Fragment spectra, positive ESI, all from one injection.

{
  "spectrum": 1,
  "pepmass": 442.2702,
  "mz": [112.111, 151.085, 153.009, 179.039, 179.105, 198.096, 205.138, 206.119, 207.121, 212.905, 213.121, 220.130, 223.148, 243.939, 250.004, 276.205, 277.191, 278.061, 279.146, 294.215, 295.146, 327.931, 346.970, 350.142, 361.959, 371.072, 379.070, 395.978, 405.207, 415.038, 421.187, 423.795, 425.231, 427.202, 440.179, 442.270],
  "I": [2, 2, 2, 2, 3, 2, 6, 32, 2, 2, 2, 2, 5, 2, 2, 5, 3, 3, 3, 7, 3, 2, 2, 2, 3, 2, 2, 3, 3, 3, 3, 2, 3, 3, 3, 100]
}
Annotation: Tentative composition C25H36N3O4+. A better scan would help confirm this. Estimated probability 0.79. Elutes at 2.5 min.
Peaks: 442.270 = C25H36N3O4+ (precursor) | 295.146 = C23H19+ loss of C2H17N3O4 | 277.191 = C16H25N2O2+ loss of C9H11NO2 | 223.148 = C17H19+ | 220.130 = C8H18N3O4+ | 206.119 = C12H16NO2+

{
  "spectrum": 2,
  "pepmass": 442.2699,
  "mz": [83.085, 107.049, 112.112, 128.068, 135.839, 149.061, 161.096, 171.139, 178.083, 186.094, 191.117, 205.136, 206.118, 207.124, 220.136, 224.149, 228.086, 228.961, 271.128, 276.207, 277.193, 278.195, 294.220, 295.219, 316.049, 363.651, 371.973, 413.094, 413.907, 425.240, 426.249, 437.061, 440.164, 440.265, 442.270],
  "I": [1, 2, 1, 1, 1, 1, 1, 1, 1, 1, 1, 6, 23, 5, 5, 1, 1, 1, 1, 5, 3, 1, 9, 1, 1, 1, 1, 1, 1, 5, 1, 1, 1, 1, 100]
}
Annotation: Tentative composition C25H36N3O4+. A better scan would help confirm this. Estimated probability 0.79. Elutes at 2.5 min.
Peaks: 442.270 = C25H36N3O4+ (precursor) | 295.219 = C20H27N2+ loss of C5H9NO4 | 294.220 = C21H28N+ loss of C4H8N2O4 | 276.207 = C16H26N3O+ loss of C9H10O3 | 206.118 = C12H16NO2+ | 107.049 = C7H7O+

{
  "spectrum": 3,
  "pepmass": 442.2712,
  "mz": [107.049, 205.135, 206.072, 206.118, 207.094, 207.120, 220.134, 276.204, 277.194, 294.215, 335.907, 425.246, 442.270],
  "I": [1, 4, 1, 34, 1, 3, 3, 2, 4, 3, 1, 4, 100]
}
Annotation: C25H36N3O4+; most likely C25H35N3O4 as [M+H]+. No structure assigned. Class: Phenols. Estimated probability 0.85. Elutes at 2.6 min.
Ranked candidates for C25H35N3O4 [M+H]+: NCCCCN(CCCNC(=O)CCc1ccc(O)cc1)C(=O)CCc1ccc(O)cc1 (in silico) 0.11 | O=C(CCc1ccc(O)cc1)NCCCCNCCCNC(=O)CCc1ccc(O)cc1 (in silico) 0.05 | something else 0.84
Peaks: 442.270 = C25H36N3O4+ (precursor) | 425.246 = C25H33N2O4+ loss of NH3 | 277.194 = C21H25+ loss of C4H11N3O4 | 220.134 = C13H18NO2+ | 206.118 = C12H16NO2+ | 205.135 = C12H17N2O+ | 107.049 = C7H7O+

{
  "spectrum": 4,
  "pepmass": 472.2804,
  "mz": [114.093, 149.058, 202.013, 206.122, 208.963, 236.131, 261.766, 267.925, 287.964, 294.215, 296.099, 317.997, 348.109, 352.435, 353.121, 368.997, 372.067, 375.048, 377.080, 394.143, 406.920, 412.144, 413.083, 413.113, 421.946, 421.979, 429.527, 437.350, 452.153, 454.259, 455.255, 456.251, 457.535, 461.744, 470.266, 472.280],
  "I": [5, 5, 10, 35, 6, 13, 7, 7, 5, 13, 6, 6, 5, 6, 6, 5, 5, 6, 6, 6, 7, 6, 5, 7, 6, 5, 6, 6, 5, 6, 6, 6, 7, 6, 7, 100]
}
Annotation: Tentative composition C26H38N3O5+. A better scan would help confirm this. Elutes at 2.6 min.

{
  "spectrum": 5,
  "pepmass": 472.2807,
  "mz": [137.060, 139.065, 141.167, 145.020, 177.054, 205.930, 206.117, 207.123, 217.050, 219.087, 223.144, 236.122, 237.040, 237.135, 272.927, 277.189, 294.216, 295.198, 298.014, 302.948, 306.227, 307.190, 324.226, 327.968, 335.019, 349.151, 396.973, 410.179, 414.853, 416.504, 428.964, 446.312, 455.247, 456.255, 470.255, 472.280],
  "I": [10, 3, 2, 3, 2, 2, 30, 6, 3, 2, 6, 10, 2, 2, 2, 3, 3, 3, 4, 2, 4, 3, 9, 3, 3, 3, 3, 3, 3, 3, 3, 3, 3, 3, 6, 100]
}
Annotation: C26H38N3O5+; most likely C26H37N3O5 as [M+H]+. No structure assigned. Class: Phenols. A better scan would help confirm this. Estimated probability 0.88. Elutes at 2.6 min.
Peaks: 472.280 = C26H38N3O5+ (precursor) | 324.226 = C17H30N3O3+ loss of C9H8O2 | 307.190 = C18H27O4+ loss of C8H11N3O | 306.227 = C15H32NO5+ loss of C11H6N2 | 294.216 = C16H28N3O2+ loss of C10H10O3 | 223.144 = C12H19N2O2+ | 217.050 = C12H9O4+ | 206.117 = C12H16NO2+ | 177.054 = C10H9O3+ | 137.060 = C8H9O2+

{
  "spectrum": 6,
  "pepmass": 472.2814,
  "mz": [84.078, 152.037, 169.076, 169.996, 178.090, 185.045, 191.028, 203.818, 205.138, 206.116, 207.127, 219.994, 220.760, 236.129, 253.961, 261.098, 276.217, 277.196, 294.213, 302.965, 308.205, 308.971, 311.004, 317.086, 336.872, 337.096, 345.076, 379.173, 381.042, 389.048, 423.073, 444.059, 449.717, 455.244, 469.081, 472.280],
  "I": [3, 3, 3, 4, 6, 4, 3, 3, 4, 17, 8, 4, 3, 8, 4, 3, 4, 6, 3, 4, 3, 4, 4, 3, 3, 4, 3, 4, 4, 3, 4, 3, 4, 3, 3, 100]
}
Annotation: Tentative composition C26H38N3O5+. A better scan would help confirm this. Elutes at 2.6 min.

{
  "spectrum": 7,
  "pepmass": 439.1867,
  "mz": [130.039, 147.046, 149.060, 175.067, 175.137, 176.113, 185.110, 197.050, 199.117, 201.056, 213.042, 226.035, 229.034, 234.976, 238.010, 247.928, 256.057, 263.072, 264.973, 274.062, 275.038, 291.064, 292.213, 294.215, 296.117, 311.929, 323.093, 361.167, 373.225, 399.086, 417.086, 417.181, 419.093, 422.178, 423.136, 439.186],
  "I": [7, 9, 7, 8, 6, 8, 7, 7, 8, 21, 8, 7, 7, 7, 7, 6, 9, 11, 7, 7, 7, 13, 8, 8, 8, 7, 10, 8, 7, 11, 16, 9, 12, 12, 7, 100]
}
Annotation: Tentative composition C24H27N2O6+. A better scan would help confirm this. Elutes at 2.7 min.

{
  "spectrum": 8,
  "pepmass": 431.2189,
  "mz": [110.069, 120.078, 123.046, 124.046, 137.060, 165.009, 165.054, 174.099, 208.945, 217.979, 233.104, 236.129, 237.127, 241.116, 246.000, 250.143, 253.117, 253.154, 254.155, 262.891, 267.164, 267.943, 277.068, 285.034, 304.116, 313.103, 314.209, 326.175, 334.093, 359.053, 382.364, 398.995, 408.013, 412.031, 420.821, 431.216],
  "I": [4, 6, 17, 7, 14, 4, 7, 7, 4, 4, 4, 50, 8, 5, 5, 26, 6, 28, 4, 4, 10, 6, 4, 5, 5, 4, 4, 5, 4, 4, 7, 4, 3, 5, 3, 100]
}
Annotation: Tentative composition C23H31N2O6+. Estimated probability 0.55. Elutes at 2.8 min.
Peaks: 431.216 = C23H31N2O6+ (precursor) | 326.175 = C20H24NO3+ loss of C3H7NO3 | 304.116 = C16H18NO5+ loss of C7H13NO | 253.154 = C13H21N2O3+ loss of C10H10O3 | 253.117 = C12H17N2O4+ loss of C11H14O2 | 250.143 = C14H20NO3+ loss of C9H11NO3 | 237.127 = C17H17O+ loss of C6H14N2O5 | 236.129 = C13H18NO3+ loss of C10H13NO3 | 165.054 = C9H9O3+ | 137.060 = C8H9O2+

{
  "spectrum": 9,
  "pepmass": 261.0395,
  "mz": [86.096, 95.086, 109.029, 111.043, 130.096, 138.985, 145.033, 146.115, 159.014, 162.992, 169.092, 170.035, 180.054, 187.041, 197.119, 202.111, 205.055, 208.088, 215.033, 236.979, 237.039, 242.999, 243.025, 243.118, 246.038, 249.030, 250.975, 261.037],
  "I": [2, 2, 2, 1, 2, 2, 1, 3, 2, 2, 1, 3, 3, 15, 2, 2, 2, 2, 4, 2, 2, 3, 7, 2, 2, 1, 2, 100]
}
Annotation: Mass differences fit CH2O2 to 215.033. Low-mass fragments fit 109.029 C6H5O2+. Elutes at 3.3 min.

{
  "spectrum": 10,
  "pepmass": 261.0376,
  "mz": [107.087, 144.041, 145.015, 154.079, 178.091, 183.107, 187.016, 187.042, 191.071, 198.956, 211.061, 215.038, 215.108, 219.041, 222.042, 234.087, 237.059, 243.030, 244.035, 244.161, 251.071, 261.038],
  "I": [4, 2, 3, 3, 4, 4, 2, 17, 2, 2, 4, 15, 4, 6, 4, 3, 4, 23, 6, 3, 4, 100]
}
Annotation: Composition C13H9O6+; not identified further. A better scan would help confirm this. Elutes at 3.3 min.

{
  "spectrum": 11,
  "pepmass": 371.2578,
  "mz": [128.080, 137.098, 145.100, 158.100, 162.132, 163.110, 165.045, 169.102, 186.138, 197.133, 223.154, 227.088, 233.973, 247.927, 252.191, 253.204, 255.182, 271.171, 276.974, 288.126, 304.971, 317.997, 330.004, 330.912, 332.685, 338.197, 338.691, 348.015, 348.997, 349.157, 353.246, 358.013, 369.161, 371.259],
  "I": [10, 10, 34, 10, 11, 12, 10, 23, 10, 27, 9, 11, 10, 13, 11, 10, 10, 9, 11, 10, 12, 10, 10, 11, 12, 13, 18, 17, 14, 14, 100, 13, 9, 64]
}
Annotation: Composition C24H35O3+; not identified further. Some main peaks are unassigned, so the spectrum may be mixed. Elutes at 3.6 min.

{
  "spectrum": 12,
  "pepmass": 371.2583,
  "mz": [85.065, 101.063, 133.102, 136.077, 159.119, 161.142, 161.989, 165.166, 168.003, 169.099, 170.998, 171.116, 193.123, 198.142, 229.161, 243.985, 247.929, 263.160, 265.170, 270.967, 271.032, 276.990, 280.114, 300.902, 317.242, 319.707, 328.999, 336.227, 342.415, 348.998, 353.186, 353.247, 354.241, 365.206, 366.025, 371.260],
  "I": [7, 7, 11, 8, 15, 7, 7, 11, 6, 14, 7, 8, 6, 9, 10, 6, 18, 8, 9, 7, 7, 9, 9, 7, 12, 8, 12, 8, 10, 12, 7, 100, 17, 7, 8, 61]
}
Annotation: Composition C24H35O3+; not identified further. Elutes at 3.6 min.

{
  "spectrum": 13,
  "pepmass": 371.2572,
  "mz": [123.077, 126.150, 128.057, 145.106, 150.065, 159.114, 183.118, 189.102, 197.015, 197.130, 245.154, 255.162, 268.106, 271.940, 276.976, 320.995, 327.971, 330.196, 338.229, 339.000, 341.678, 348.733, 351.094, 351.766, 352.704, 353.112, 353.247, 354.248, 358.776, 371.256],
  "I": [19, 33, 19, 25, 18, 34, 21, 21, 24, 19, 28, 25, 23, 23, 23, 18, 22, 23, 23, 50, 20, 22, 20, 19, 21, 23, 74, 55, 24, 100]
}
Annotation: Tentative composition C24H35O3+. Some main peaks are unassigned, so the spectrum may be mixed. Elutes at 3.6 min.

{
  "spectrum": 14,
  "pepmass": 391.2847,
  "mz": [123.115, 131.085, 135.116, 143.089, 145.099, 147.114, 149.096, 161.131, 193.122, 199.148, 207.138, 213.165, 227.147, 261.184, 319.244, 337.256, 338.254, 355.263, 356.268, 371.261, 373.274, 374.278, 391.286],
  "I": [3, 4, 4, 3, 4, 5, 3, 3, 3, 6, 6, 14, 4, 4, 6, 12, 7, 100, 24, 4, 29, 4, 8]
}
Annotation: Composition C24H39O4+; not identified further. A better scan would help confirm this. Estimated probability 0.98. Elutes at 3.9 min.
Peaks: 391.286 = C24H39O4+ (precursor) | 373.274 = C24H37O3+ loss of H2O | 355.263 = C24H35O2+ loss of 2 H2O | 213.165 = C16H21+ loss of C8H18O4 | 207.138 = C13H19O2+ loss of C11H20O2 | 199.148 = C15H19+ loss of C9H20O4

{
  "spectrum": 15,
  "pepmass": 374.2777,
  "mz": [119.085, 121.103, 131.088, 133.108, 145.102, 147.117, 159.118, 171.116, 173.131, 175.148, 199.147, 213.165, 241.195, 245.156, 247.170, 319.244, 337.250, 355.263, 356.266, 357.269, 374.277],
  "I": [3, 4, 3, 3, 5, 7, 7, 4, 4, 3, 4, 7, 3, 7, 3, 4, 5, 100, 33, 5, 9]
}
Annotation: Low-mass fragments fit 159.118 C12H15+, 147.117 C11H15+, 145.102 C11H13+. Elutes at 3.9 min.

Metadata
Organism: Homo sapiens
Mass spectrometer: impact
Sample: extract: ethanol-water (9:1); time: day 24; material: feces; clinical group: healthy; method: C18 reverse phase, ESI positive, Maxis Impact HD
Study: Malawi Legume Study
